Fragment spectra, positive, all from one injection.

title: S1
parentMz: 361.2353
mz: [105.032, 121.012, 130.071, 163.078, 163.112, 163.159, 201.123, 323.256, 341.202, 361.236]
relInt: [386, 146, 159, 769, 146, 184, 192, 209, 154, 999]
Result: Ion formula probably C20H34NaO4+. This scan alone may not settle the call. tR 7.5 min.

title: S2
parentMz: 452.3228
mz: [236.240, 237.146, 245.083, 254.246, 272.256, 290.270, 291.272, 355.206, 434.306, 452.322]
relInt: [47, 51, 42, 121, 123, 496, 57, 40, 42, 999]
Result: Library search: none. No confident formula. Neutral losses: C6H10O5 to 290.270. tR 6.0 min.

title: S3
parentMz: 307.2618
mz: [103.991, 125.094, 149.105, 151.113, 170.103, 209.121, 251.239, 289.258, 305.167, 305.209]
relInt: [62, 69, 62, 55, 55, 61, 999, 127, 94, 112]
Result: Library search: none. Tentative formulas, best first: C20H35O2+, score 0.41. tR 9.3 min.

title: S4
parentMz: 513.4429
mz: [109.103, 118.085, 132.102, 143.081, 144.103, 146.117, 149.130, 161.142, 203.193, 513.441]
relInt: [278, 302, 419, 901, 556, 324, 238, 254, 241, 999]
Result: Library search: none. Tentative formulas, best first: C33H57N2O2+, score 0.30. By mass alone: 118.085 C5H12NO2+. tR 10.1 min.

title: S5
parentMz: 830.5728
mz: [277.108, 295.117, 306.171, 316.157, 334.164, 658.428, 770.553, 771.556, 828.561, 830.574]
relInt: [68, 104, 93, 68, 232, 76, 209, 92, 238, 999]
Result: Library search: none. No confident formula. Neutral losses: C2H4O2 to 770.553. tR 11.6 min.

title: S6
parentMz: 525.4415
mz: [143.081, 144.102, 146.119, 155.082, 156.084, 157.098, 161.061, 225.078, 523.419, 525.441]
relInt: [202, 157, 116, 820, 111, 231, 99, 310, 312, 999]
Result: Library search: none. No confident formula. By mass alone: 146.119 C7H16NO2+. tR 10.0 min.

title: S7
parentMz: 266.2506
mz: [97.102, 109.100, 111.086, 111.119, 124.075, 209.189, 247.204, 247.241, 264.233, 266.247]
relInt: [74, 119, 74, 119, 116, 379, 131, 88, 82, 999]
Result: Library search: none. No confident formula. By mass alone: 97.102 C7H13+. tR 8.3 min.

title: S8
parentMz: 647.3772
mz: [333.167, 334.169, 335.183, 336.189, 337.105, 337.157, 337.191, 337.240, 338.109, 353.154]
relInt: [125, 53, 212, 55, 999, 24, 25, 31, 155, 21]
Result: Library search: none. Tentative formulas, best first: C34H56NaO10+, score 0.10. tR 6.7 min.

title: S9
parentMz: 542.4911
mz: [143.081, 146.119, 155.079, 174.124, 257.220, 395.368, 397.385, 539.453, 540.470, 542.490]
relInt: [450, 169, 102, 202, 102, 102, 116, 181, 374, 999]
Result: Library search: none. No confident formula. By mass alone: 146.119 C7H16NO2+. tR 10.1 min.

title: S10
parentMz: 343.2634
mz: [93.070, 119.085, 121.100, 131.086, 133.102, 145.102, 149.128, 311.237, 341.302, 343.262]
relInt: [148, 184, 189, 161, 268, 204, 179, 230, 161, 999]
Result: Ion formula probably C23H35O2+. tR 9.9 min.
Assigned peaks: m/z 93.070 C7H9+; m/z 119.085 C9H11+; m/z 121.100 C9H13+; m/z 131.086 C10H11+; m/z 133.102 C10H13+; m/z 145.102 C11H13+; m/z 311.237 C22H31O+; m/z 343.262 C23H35O2+ (precursor)

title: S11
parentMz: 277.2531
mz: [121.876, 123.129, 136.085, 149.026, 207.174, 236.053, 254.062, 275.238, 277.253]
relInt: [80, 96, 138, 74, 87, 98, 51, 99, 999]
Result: Ion formula probably C19H33O+. This scan alone may not settle the call. tR 11.4 min.

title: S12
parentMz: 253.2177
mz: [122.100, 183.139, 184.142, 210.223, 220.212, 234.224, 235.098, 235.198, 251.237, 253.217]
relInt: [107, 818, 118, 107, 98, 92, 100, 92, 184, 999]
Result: Ion formula C16H29O2+; adduct and structure open. This scan alone may not settle the call. tR 8.9 min.

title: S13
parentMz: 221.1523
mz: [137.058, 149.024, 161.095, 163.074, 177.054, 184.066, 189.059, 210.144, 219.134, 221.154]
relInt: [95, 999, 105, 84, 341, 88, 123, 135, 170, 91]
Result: Ion formula probably C14H21O2+. This spectrum alone may not be enough to confirm it. Some main peaks are unassigned, so the spectrum may be mixed. tR 6.0 min.

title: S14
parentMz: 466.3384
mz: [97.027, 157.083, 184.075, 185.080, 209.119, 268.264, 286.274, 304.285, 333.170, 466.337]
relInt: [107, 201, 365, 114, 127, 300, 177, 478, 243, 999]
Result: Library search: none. No confident formula. Neutral losses: C6H10O5 to 304.285, C6H12O6 to 286.274. tR 6.3 min.

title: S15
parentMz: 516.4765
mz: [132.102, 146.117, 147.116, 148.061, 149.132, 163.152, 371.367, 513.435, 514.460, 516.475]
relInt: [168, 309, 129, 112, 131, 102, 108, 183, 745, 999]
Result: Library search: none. Tentative formulas, best first: C34H62NO2+, score 0.72. If C34H62NO2+: fragments: 371.367 C27H47+, 149.132 C11H17+, 147.116 C11H15+, 146.117 C7H16NO2+, 132.102 C6H14NO2+. tR 10.0 min.

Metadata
Species: Tunicata
Mass spectrometer: Bruker Maxis qTOF
Study design: Extracts of South African tunicates were profiled by LC-MS/MS for molecular networking. The runs are individual collected specimens with no designed comparison.
Preparation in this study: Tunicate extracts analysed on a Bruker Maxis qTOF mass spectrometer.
Method: Bruker Maxis qTOF
Setting: South Africa marine collection
Material: tunicate extract
Data set: South African Tunicate Collection
MassIVE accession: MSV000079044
